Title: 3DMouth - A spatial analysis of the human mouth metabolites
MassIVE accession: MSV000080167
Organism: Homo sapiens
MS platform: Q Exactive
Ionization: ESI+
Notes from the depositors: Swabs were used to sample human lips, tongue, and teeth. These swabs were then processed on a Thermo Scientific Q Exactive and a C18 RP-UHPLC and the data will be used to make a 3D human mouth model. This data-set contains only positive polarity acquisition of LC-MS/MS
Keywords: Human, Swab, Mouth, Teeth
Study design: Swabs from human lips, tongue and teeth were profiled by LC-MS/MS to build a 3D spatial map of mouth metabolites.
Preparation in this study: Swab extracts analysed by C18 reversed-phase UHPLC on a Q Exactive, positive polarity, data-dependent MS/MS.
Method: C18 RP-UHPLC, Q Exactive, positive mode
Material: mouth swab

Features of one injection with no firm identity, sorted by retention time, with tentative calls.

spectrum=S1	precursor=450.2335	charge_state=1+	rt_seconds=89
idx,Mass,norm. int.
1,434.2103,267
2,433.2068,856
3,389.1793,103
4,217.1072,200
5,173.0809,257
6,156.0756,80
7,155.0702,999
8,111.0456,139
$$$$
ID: Likely 1,4,7,14,17,20-hexaoxacyclohexacosane-8,13,21,26-tetrone, O=C1CCCCC(=O)OCCOCCOC(=O)CCCCC(=O)OCCOCCO1 (C20H32O10, [M+NH4]+). Class: Carboxylic acids and derivatives.
Candidates for C20H32O10 [M+NH4]+, with the chance of each: 1,4,7,14,17,20-hexaoxacyclohexacosane-8,13,21,26-tetrone, O=C1CCCCC(=O)OCCOCCOC(=O)CCCCC(=O)OCCOCCO1, p=74%; none of these, p=26%
Assigned peaks: 111.0456: C6H7O2+; 217.1072: C10H17O5+; 389.1793: C18H29O9+ (C2H7NO lost); 433.2068: C20H33O10+ (NH3 lost)

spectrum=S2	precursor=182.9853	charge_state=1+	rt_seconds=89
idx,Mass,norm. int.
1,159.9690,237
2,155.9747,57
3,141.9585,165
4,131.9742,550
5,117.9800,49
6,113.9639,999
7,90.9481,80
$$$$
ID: Reads as inorganic or metal-containing ion.

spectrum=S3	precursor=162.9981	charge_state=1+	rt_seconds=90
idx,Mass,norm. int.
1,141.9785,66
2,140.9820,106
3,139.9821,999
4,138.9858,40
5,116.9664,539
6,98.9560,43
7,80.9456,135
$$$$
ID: Reads as inorganic or metal-containing ion.

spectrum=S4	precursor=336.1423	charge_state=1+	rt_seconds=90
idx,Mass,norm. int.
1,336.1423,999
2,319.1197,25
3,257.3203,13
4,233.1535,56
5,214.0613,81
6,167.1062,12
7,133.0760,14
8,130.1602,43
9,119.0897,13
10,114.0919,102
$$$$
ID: Best ion formula, uncertain: C16H19N5NaO2+. This scan alone may not settle the call.
Assigned peaks: 114.0919: C6H12NO+; 319.1197: C16H16N4NaO2+ (NH3 lost); 336.1423: C16H19N5NaO2+ (precursor)

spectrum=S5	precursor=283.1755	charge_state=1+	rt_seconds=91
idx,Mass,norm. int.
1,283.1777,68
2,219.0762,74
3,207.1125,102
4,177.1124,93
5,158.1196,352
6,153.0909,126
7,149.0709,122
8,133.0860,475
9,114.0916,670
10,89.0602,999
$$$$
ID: Tentatively Hexaethylene glycol, OCCOCCOCCOCCOCCOCCO (C12H26O7, [M+H]+). Class: Organooxygen compounds.
Candidates for C12H26O7 [M+H]+, with the chance of each: Hexaethylene glycol, OCCOCCOCCOCCOCCOCCO, p=65%; none of these, p=35%
Assigned peaks: 89.0602: C4H9O2+; 133.0860: C6H13O3+; 153.0909: C9H13O2+; 177.1124: C8H17O4+; 283.1777: C12H27O7+ (precursor)

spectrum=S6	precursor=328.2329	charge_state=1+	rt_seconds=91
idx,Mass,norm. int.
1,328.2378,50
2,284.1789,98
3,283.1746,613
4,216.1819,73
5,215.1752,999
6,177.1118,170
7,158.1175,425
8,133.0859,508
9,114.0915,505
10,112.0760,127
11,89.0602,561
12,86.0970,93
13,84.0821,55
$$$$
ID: Best ion formula, uncertain: C14H34NO7+. This scan alone may not settle the call.
Assigned peaks: 89.0602: C4H9O2+; 133.0859: C6H13O3+; 158.1175: C8H16NO2+; 177.1118: C8H17O4+; 283.1746: C12H27O7+ (C2H7N lost); 328.2378: C14H34NO7+ (precursor)

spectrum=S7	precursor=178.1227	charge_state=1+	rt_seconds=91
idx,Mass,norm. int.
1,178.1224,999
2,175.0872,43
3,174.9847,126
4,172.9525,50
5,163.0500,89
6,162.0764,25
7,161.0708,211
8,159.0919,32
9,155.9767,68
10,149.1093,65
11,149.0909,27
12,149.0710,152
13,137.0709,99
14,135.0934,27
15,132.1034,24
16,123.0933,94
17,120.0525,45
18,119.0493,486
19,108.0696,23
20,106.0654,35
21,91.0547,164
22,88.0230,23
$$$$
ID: Ion formula C11H16NO+; adduct and structure open.

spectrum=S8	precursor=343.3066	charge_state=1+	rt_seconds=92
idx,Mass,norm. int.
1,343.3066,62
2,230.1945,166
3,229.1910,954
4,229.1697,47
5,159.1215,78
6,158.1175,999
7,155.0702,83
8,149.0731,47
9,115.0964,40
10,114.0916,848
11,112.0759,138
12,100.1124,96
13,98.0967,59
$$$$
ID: Small ions: 100.1124 C6H14N+, 98.0967 C6H12N+. Tentative formulas, best first: C18H39N4O2+ (score 0.13, explains 83%). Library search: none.

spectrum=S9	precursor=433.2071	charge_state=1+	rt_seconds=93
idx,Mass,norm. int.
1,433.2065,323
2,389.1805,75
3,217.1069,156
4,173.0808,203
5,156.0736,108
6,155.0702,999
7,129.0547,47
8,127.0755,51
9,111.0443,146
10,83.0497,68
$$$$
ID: Tentatively 1,4,7,14,17,20-hexaoxacyclohexacosane-8,13,21,26-tetrone, O=C1CCCCC(=O)OCCOCCOC(=O)CCCCC(=O)OCCOCCO1 (C20H32O10, [M+H]+). Class: Carboxylic acids and derivatives.
Candidates for C20H32O10 [M+H]+, with the chance of each: 1,4,7,14,17,20-hexaoxacyclohexacosane-8,13,21,26-tetrone, O=C1CCCCC(=O)OCCOCCOC(=O)CCCCC(=O)OCCOCCO1, p=67%; none of these, p=33%
Assigned peaks: 83.0497: C5H7O+; 111.0443: C6H7O2+; 127.0755: C7H11O2+; 129.0547: C6H9O3+; 217.1069: C10H17O5+; 389.1805: C18H29O9+ (C2H4O lost); 433.2065: C20H33O10+ (precursor)

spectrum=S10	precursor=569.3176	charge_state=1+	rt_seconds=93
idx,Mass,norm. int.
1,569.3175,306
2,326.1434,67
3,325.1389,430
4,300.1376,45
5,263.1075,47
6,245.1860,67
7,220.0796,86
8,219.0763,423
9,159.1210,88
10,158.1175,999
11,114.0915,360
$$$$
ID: Best ion formula, uncertain: C27H45N4O9+.
Assigned peaks: 114.0915: C6H12NO+; 158.1175: C8H16NO2+; 219.0763: C11H11N2O3+; 245.1860: C12H25N2O3+; 263.1075: C18H15O2+; 569.3175: C27H45N4O9+ (precursor)

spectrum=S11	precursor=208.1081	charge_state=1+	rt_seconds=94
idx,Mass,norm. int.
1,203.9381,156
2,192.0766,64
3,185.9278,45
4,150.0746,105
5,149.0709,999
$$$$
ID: Likely formula C10H13N3O2 ([M+H]+, ion C10H14N3O2+).
Assigned peaks: 149.0709: C8H9N2O+ (C2H5NO lost); 192.0766: C9H10N3O2+ (CH4 lost)

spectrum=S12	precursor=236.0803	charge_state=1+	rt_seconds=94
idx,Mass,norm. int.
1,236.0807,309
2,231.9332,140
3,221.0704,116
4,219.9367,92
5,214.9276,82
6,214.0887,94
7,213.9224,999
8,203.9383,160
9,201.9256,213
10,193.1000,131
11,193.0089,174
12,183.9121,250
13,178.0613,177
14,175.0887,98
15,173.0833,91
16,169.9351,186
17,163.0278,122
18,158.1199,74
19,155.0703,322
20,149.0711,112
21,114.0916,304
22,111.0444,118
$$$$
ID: No formula scored well. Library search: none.

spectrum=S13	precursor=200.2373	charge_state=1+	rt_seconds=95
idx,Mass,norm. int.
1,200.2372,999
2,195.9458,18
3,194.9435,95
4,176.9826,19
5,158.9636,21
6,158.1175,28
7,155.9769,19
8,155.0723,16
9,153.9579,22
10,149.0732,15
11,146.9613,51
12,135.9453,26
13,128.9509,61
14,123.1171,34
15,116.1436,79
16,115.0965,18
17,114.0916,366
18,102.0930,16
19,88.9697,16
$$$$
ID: Best ion formula, uncertain: C13H30N+.

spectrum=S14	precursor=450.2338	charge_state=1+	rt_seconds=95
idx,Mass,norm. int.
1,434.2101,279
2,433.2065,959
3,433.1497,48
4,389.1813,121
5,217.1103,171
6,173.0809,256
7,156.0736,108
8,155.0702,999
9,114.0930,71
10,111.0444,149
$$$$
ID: Likely 1,4,7,14,17,20-hexaoxacyclohexacosane-8,13,21,26-tetrone, O=C1CCCCC(=O)OCCOCCOC(=O)CCCCC(=O)OCCOCCO1 (C20H32O10, [M+NH4]+).
Candidates for C20H32O10 [M+NH4]+, with the chance of each: 1,4,7,14,17,20-hexaoxacyclohexacosane-8,13,21,26-tetrone, O=C1CCCCC(=O)OCCOCCOC(=O)CCCCC(=O)OCCOCCO1, p=74%; none of these, p=26%
Assigned peaks: 111.0444: C6H7O2+; 389.1813: C18H29O9+ (C2H7NO lost); 433.2065: C20H33O10+ (NH3 lost)

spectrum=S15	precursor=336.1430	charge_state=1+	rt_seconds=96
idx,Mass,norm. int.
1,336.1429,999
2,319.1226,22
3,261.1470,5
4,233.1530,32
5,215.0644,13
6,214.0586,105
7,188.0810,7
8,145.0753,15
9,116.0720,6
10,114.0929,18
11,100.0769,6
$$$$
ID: Likely formula C16H19N5O2 ([M+Na]+, ion C16H19N5NaO2+).
Assigned peaks: 100.0769: C5H10NO+; 114.0929: C6H12NO+; 116.0720: C5H10NO2+; 214.0586: C9H9N3NaO2+; 336.1429: C16H19N5NaO2+ (precursor)

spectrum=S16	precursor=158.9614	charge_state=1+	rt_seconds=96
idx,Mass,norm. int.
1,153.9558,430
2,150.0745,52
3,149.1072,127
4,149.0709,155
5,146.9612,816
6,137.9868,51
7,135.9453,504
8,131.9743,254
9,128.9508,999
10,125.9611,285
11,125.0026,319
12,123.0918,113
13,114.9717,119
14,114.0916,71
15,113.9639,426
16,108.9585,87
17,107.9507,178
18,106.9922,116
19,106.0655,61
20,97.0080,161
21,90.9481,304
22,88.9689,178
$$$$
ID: Reads as inorganic or metal-containing ion.

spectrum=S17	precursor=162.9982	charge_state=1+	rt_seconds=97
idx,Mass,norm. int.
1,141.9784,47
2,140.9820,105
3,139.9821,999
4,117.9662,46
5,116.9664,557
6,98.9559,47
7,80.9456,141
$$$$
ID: Reads as inorganic or metal-containing ion.

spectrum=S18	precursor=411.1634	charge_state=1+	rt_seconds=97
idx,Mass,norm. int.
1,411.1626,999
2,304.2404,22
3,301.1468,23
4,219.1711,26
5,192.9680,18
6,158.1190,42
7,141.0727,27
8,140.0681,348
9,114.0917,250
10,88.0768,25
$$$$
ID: Likely formula C16H22N6O7 ([M+H]+, ion C16H23N6O7+). This scan alone may not settle the call.
Assigned peaks: 88.0768: C4H10NO+; 114.0917: C6H12NO+; 158.1190: C8H16NO2+; 411.1626: C16H23N6O7+ (precursor)

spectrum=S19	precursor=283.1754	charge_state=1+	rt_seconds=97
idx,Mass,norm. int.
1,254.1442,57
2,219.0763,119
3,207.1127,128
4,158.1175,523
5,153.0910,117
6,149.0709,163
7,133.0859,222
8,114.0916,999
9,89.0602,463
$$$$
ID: Best ion formula, uncertain: C12H27O7+. Much of the strong signal is not assigned to this ion.

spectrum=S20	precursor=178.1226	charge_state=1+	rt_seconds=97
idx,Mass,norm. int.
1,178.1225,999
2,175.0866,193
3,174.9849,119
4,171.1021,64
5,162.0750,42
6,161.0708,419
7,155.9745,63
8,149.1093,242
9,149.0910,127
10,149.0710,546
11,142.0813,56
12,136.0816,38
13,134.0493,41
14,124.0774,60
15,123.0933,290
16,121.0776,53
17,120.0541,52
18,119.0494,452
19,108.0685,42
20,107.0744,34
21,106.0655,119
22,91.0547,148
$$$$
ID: Best ion formula, uncertain: C11H16NO+. Much of the strong signal is not assigned to this ion.

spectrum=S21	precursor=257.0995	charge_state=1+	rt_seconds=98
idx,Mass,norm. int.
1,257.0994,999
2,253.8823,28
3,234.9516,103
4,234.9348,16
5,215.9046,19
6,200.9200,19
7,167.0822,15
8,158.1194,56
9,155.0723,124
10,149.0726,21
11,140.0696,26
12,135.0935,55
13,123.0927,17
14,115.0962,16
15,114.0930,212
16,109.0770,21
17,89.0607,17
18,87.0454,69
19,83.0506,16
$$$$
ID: Ion formula C10H18NaO6+; adduct and structure open. This ion alone may not settle the call.

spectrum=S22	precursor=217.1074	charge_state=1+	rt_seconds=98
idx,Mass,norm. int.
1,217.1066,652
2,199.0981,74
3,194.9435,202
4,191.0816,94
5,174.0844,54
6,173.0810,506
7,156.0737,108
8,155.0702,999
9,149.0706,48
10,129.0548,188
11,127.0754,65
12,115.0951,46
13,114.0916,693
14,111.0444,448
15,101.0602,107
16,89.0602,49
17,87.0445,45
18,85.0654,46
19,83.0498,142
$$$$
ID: Best ion formula, uncertain: C10H17O5+. Class: Carboxylic acids and derivatives.
Assigned peaks: 83.0498: C5H7O+; 85.0654: C5H9O+; 87.0445: C4H7O2+; 89.0602: C4H9O2+; 101.0602: C5H9O2+; 111.0444: C6H7O2+; 127.0754: C7H11O2+ (C3H6O3 lost); 129.0548: C6H9O3+ (C4H8O2 lost); 199.0981: C10H15O4+ (H2O lost); 217.1066: C10H17O5+ (precursor)
